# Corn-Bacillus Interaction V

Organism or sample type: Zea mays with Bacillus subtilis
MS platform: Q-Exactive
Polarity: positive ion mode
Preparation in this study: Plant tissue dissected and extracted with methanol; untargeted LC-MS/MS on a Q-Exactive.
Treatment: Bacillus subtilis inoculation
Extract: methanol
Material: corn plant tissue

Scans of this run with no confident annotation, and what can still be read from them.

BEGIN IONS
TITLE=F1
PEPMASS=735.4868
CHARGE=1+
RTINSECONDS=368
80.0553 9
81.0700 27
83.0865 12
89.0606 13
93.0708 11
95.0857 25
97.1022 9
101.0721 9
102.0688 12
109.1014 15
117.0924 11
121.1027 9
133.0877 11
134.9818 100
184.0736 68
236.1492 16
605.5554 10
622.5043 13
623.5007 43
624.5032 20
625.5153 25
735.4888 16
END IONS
Low-mass fragments fit 109.1014 C8H13+, 97.1022 C7H13+, 95.0857 C7H11+, 93.0708 C7H9+, 89.0606 C4H9O2+, 83.0865 C6H11+, 81.0700 C6H9+. No confident formula. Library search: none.

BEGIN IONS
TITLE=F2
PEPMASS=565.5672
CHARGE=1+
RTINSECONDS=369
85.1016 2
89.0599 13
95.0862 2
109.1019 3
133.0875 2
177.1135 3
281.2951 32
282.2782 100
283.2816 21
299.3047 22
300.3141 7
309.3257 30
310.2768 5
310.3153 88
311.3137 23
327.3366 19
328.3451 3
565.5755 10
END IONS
[M+H]+ of C36H72N2O2; probably N-[2-(hexadecanoylamino)ethyl]octadecanamide, CCCCCCCCCCCCCCCCCC(=O)NCCNC(=O)CCCCCCCCCCCCCCC or a near isomer. Estimated probability 0.73.
Annotated peaks: 281.2951: C18H37N2+; 282.2782: C18H36NO+; 299.3047: C18H39N2O+; 309.3257: C20H41N2+; 327.3366: C20H43N2O+
Candidates for C36H72N2O2 [M+H]+, with the chance of each: 0.73 N-[2-(hexadecanoylamino)ethyl]octadecanamide, CCCCCCCCCCCCCCCCCC(=O)NCCNC(=O)CCCCCCCCCCCCCCC; 0.27 not listed

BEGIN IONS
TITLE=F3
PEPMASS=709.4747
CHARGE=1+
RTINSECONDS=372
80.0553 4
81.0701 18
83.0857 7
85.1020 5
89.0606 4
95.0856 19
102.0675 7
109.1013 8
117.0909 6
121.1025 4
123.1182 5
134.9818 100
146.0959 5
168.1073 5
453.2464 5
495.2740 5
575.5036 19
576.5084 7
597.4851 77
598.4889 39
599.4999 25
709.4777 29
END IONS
Tentatively CCCCCC=CCC=CCCCCCCCCCC(=O)OC(COC(=O)CCCCCCCCCCCCC)COP(=O)(O)OC or a related isomer (C38H71O8P, [M+Na]+). Estimated probability 0.52.
Annotated peaks: 81.0701: C6H9+; 83.0857: C6H11+; 85.1020: C6H13+; 95.0856: C7H11+; 109.1013: C8H13+; 117.0909: C6H13O2+; 134.9818: CH5NaO4P+; 599.4999: C37H68NaO4+; 709.4777: C38H71NaO8P+ precursor
Candidates for C38H71O8P [M+Na]+, with the chance of each: 0.21 CCCCCC=CCC=CCCCCCCCC(=O)OC(COC(=O)CCCCCCCCCCCCCCC)COP(=O)(O)OC; 0.04 CCCC=CCC=CCCCCCCCC(=O)OC(COC(=O)CCCCCCCCCCCCCCCCC)COP(=O)(O)OC; 0.03 CCCCCC=CCC=CCCCCCCCCCC(=O)OC(COC(=O)CCCCCCCCCCCCC)COP(=O)(O)OC; 0.03 CCCCCCC=CCC=CCCCCCCCC(=O)OC(COC(=O)CCCCCCCCCCCCCC)COP(=O)(O)OC; 0.69 not listed

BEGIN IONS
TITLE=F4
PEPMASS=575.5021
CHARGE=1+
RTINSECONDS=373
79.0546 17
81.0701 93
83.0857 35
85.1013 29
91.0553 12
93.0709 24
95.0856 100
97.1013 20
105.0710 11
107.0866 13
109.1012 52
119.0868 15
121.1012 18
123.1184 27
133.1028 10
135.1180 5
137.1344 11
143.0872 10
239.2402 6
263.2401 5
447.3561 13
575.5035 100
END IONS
Low-mass fragments fit 121.1012 C9H13+, 109.1012 C8H13+, 107.0866 C8H11+, 97.1013 C7H13+, 95.0856 C7H11+, 93.0709 C7H9+, 91.0553 C7H7+, 85.1013 C6H13+, 83.0857 C6H11+, 81.0701 C6H9+, 79.0546 C6H7+. No confident formula. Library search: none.

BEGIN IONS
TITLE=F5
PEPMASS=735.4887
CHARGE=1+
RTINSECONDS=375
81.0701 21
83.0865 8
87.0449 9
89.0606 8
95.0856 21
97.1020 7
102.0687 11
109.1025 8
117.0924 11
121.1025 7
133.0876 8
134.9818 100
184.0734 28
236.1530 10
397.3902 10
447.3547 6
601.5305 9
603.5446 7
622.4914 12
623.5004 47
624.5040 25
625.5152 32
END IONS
Low-mass fragments fit 97.1020 C7H13+, 95.0856 C7H11+, 89.0606 C4H9O2+, 87.0449 C4H7O2+, 83.0865 C6H11+, 81.0701 C6H9+. No confident formula. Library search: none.

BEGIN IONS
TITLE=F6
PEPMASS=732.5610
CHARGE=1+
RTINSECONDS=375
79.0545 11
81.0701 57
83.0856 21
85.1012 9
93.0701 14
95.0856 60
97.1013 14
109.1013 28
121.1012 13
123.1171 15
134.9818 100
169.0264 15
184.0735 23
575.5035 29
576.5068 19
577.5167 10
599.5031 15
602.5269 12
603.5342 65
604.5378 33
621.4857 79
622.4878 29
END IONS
Best ion formula, uncertain: C40H79NO8P+. Estimated probability 0.76.
Annotated peaks: 79.0545: C6H7+; 81.0701: C6H9+; 83.0856: C6H11+; 85.1012: C6H13+; 93.0701: C7H9+; 95.0856: C7H11+; 97.1013: C7H13+; 109.1013: C8H13+; 121.1012: C9H13+; 123.1171: C9H15+; 169.0264: C4H10O5P+; 184.0735: C5H15NO4P+; 575.5035: C37H67O4+; 577.5167: C37H69O4+; 599.5031: C39H67O4+; 602.5269: C35H73NO4P+; 603.5342: C39H71O4+; 621.4857: C34H70O7P+

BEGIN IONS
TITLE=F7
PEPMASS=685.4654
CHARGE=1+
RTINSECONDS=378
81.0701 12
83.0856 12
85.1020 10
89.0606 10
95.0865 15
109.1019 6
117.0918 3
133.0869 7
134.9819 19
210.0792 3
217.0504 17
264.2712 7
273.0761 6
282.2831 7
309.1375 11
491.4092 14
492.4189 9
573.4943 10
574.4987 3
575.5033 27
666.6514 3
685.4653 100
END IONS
Best ion formula, uncertain: C39H66NaO8+. Estimated probability 0.57.
Annotated peaks: 81.0701: C6H9+; 83.0856: C6H11+; 85.1020: C6H13+; 95.0865: C7H11+; 109.1019: C8H13+; 117.0918: C6H13O2+; 217.0504: C12H9O4+; 273.0761: C15H13O5+; 492.4189: C31H56O4+•; 685.4653: C39H66NaO8+ precursor

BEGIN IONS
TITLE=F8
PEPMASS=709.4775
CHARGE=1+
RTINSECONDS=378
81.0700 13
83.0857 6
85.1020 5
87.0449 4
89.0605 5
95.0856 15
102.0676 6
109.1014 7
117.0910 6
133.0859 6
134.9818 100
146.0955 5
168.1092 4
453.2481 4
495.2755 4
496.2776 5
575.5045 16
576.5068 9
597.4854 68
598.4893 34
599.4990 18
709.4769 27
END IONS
Tentatively CCCCCC=CCC=CCCCCCCCCCC(=O)OC(COC(=O)CCCCCCCCCCCCC)COP(=O)(O)OC or a related isomer (C38H71O8P, [M+Na]+). Estimated probability 0.52.
Annotated peaks: 81.0700: C6H9+; 83.0857: C6H11+; 85.1020: C6H13+; 87.0449: C4H7O2+; 95.0856: C7H11+; 109.1014: C8H13+; 117.0910: C6H13O2+; 134.9818: CH5NaO4P+; 599.4990: C37H68NaO4+; 709.4769: C38H71NaO8P+ precursor
Candidates for C38H71O8P [M+Na]+, with the chance of each: 0.21 CCCCCC=CCC=CCCCCCCCC(=O)OC(COC(=O)CCCCCCCCCCCCCCC)COP(=O)(O)OC; 0.04 CCCC=CCC=CCCCCCCCC(=O)OC(COC(=O)CCCCCCCCCCCCCCCCC)COP(=O)(O)OC; 0.03 CCCCCC=CCC=CCCCCCCCCCC(=O)OC(COC(=O)CCCCCCCCCCCCC)COP(=O)(O)OC; 0.03 CCCCCCC=CCC=CCCCCCCCC(=O)OC(COC(=O)CCCCCCCCCCCCCC)COP(=O)(O)OC; 0.69 not listed

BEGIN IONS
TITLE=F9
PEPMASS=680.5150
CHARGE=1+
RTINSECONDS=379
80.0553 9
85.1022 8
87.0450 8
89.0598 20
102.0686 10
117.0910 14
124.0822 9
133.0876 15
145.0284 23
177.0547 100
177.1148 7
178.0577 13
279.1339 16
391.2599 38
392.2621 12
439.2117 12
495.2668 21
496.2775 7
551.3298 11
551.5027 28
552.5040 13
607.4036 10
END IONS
Best ion formula, uncertain: C39H70NO8+. Estimated probability 0.67.
Annotated peaks: 85.1022: C6H13+; 87.0450: C4H7O2+; 117.0910: C6H13O2+; 145.0284: C9H5O2+; 177.0547: C10H9O3+; 551.5027: C35H67O4+
Candidates for C39H66O8 [M+NH4]+, with the chance of each: 0.38 COc1cc(C=CC(=O)OCCCCCCCCCCCCCCCCCCCCCCCCCC(=O)OCC(O)CO)ccc1O; 0.04 COc1cc(C=CC(=O)OCC(O)COC(=O)CCCCCCCCCCCCCCCCCCCCCCCCCO)ccc1O (in silico); 0.58 not listed

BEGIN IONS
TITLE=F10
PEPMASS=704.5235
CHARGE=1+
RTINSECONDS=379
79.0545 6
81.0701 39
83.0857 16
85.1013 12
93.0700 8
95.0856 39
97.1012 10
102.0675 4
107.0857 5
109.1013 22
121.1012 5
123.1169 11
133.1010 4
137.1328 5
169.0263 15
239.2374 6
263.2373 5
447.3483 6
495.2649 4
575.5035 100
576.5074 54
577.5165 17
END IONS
Tentatively CCCCC=CCC=CCCCCCCCC(=O)OC(COC(=O)CCCCCCCCCCCCCCCC)COP(=O)(O)OC or a related isomer (C38H71O8P, [M+NH4]+). Estimated probability 0.52.
Annotated peaks: 79.0545: C6H7+; 81.0701: C6H9+; 83.0857: C6H11+; 85.1013: C6H13+; 93.0700: C7H9+; 95.0856: C7H11+; 97.1012: C7H13+; 107.0857: C8H11+; 109.1013: C8H13+; 121.1012: C9H13+; 123.1169: C9H15+; 133.1010: C10H13+; 137.1328: C10H17+; 169.0263: C4H10O5P+; 239.2374: C16H31O+; 263.2373: C18H31O+; 575.5035: C37H67O4+; 577.5165: C37H69O4+
Candidates for C38H71O8P [M+NH4]+, with the chance of each: 0.30 CCCCCC=CCC=CCCCCCCCC(=O)OC(COC(=O)CCCCCCCCCCCCCCC)COP(=O)(O)OC; 0.04 CCCCC=CCC=CCCCCCCCC(=O)OC(COC(=O)CCCCCCCCCCCCCCCC)COP(=O)(O)OC; 0.66 not listed

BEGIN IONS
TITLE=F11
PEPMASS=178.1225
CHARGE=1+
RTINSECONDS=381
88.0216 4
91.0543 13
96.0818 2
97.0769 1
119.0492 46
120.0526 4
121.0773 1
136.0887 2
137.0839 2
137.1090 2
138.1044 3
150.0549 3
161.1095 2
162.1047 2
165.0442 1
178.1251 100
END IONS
Mass differences fit C3H9N to 119.0492. Tentative formulas, best first: C11H16NO+ (score 0.72, explains 52%). The first would be C11H15NO as [M+H]+. Under C11H16NO+: main product ions: 119.0492 C8H7O+, 91.0543 C7H7+. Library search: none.

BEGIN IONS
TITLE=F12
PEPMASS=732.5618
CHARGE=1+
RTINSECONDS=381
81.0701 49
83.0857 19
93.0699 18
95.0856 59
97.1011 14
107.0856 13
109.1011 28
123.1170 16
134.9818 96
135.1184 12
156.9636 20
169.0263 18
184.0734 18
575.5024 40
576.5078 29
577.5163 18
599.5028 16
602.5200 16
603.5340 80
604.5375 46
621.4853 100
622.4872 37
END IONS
Low-mass fragments fit 123.1170 C9H15+, 109.1011 C8H13+, 107.0856 C8H11+, 97.1011 C7H13+, 95.0856 C7H11+, 93.0699 C7H9+, 83.0857 C6H11+, 81.0701 C6H9+. No confident formula. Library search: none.

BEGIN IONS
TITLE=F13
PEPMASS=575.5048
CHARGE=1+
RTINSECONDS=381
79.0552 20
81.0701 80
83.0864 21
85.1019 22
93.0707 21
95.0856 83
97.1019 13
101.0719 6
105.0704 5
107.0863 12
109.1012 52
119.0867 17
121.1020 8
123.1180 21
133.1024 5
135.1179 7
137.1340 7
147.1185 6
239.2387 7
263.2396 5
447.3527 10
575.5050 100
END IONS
Low-mass fragments fit 135.1179 C10H15+, 121.1020 C9H13+, 109.1012 C8H13+, 107.0863 C8H11+, 105.0704 C8H9+, 101.0719 C4H9N2O+, 97.1019 C7H13+, 95.0856 C7H11+, 93.0707 C7H9+, 85.1019 C6H13+, 83.0864 C6H11+, 81.0701 C6H9+, 79.0552 C6H7+. No confident formula. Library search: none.

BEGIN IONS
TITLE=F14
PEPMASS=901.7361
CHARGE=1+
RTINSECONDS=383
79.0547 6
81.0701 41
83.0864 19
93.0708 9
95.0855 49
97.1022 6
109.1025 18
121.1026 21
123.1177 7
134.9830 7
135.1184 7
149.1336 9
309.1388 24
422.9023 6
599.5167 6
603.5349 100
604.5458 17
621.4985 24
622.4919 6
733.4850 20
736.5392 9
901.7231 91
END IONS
A weak lead: PE 46:2, C51H98NO8P, [M+NH4]+. Estimated probability 0.58.
Annotated peaks: 79.0547: C6H7+; 81.0701: C6H9+; 83.0864: C6H11+; 93.0708: C7H9+; 95.0855: C7H11+; 97.1022: C7H13+; 123.1177: C9H15+; 599.5167: C36H72O4P+; 603.5349: C39H71O4+; 621.4985: C33H70N2O6P+

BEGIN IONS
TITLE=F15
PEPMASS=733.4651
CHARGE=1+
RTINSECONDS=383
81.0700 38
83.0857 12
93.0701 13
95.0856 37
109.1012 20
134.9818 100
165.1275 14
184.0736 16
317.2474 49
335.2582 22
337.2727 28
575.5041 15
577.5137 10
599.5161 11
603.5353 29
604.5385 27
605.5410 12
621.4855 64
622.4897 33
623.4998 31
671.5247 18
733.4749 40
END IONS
Low-mass fragments fit 109.1012 C8H13+, 95.0856 C7H11+, 93.0701 C7H9+, 83.0857 C6H11+, 81.0700 C6H9+. No confident formula. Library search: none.

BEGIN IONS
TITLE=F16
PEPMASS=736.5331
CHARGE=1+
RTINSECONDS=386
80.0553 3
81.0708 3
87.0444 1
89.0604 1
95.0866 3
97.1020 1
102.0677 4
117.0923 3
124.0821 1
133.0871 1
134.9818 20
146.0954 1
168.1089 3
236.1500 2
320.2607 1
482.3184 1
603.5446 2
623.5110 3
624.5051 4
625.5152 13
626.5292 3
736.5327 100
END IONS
Best ion formula, uncertain: C40H75NNaO9+. A better scan would help confirm this.

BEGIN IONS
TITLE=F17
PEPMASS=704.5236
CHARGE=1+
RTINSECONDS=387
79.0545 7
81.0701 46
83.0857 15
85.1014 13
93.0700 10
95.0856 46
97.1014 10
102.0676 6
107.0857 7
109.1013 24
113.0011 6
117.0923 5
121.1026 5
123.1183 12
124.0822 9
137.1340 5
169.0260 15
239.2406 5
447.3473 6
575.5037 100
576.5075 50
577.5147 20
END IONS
C38H75NO8P+; most likely C38H71O8P as [M+NH4]+. No structure assigned. Likely class: Glycerophospholipids. Estimated probability 0.96.
Annotated peaks: 79.0545: C6H7+; 81.0701: C6H9+; 83.0857: C6H11+; 85.1014: C6H13+; 93.0700: C7H9+; 95.0856: C7H11+; 97.1014: C7H13+; 107.0857: C8H11+; 109.1013: C8H13+; 169.0260: C4H10O5P+; 575.5037: C37H67O4+
Candidates for C38H71O8P [M+NH4]+, with the chance of each: 0.30 CCCCCC=CCC=CCCCCCCCC(=O)OC(COC(=O)CCCCCCCCCCCCCCC)COP(=O)(O)OC; 0.04 CCCCCC=CCC=CCCCCCCCC(=O)OCC(COP(=O)(O)OC)OC(=O)CCCCCCCCCCCCCCC (in silico); 0.66 not listed

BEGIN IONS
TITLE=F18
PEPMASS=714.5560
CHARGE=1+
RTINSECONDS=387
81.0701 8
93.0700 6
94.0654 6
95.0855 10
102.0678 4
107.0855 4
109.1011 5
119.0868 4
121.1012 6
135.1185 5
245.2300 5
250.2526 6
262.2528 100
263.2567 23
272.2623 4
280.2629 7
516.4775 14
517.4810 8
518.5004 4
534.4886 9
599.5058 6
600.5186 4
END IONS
A weak lead: HexCer 34:2;O3, C40H75NO9, [M+H]+. Estimated probability 0.60.
Annotated peaks: 81.0701: C6H9+; 93.0700: C7H9+; 94.0654: C6H8N+; 95.0855: C7H11+; 107.0855: C8H11+; 109.1011: C8H13+; 121.1012: C9H13+; 250.2526: C17H32N+; 262.2528: C18H32N+; 280.2629: C18H34NO+; 516.4775: C34H62NO2+; 517.4810: C31H65O5+; 534.4886: C34H64NO3+; 599.5058: C39H67O4+; 600.5186: C35H70NO6+

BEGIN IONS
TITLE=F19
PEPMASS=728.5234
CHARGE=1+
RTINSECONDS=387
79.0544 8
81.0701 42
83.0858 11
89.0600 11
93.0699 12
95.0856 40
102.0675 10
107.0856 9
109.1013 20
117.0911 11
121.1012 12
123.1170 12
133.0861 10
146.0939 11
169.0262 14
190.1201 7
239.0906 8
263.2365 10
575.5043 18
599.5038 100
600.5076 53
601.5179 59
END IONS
Best ion formula, uncertain: C40H75NO8P+. Estimated probability 0.79.
Annotated peaks: 79.0544: C6H7+; 81.0701: C6H9+; 83.0858: C6H11+; 93.0699: C7H9+; 95.0856: C7H11+; 107.0856: C8H11+; 109.1013: C8H13+; 117.0911: C6H13O2+; 121.1012: C9H13+; 123.1170: C9H15+; 169.0262: C4H10O5P+; 239.0906: C12H15O5+; 263.2365: C18H31O+; 575.5043: C37H67O4+; 599.5038: C39H67O4+; 601.5179: C39H69O4+

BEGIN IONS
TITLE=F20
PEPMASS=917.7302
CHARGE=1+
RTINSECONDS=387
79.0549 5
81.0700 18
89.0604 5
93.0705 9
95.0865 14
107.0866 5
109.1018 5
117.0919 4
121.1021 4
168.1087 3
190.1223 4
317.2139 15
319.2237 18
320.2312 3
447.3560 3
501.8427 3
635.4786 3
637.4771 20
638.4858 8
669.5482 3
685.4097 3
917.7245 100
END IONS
Low-mass fragments fit 121.1021 C9H13+, 117.0919 C6H13O2+, 109.1018 C8H13+, 107.0866 C8H11+, 95.0865 C7H11+, 93.0705 C7H9+, 89.0604 C4H9O2+, 81.0700 C6H9+, 79.0549 C6H7+. Often a marker: 89.0604 (polyethylene glycol unit); isomers are possible. No confident formula. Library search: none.

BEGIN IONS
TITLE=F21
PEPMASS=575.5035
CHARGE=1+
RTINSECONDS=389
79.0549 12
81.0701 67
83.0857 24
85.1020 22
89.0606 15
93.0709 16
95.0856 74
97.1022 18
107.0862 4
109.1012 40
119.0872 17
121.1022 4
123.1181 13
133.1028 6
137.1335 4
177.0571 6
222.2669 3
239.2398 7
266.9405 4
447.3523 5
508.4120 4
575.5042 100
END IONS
Best ion formula, uncertain: C37H67O4+. The call may need more than this one scan. Estimated probability 0.71.
Annotated peaks: 79.0549: C6H7+; 81.0701: C6H9+; 83.0857: C6H11+; 85.1020: C6H13+; 93.0709: C7H9+; 95.0856: C7H11+; 97.1022: C7H13+; 107.0862: C8H11+; 109.1012: C8H13+; 121.1022: C9H13+; 137.1335: C10H17+; 575.5042: C37H67O4+ precursor

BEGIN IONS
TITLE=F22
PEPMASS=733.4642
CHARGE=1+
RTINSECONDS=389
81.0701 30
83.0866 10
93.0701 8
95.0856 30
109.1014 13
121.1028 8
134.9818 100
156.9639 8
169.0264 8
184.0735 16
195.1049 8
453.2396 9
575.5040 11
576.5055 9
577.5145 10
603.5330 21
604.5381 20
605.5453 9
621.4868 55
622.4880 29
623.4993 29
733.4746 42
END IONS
Low-mass fragments fit 109.1014 C8H13+, 95.0856 C7H11+, 93.0701 C7H9+, 83.0866 C6H11+, 81.0701 C6H9+. No confident formula. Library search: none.
